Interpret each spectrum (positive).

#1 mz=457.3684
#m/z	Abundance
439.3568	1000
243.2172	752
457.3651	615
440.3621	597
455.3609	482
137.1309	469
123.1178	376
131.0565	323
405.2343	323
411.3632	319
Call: Composition C30H49O3+; not identified further. Much of the strong signal is not assigned to this ion. Elutes at 490 s.

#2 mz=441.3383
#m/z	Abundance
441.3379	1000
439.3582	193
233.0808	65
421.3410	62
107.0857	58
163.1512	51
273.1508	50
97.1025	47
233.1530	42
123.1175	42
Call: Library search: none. No formula scored well. Fragments with one fitting formula: 107.0857 C8H11+. Elutes at 501 s.

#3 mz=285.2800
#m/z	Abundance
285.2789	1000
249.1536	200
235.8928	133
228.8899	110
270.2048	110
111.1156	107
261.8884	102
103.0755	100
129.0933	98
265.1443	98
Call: Ion formula probably C18H37O2+. A better scan would help confirm this. Elutes at 494 s.

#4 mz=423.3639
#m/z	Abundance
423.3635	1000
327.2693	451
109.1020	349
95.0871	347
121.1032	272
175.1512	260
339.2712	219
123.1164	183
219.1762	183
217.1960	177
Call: Ion formula probably C30H47O+. A better scan would help confirm this. Elutes at 505 s.

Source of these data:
Organism: Homo sapiens
Acquired on: maXis
Preparation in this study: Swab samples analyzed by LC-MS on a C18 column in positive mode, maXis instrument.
Run details: method: C18 column, positive mode, maXis; material: skin swab, nose
Dataset: Surferbiome London
Repository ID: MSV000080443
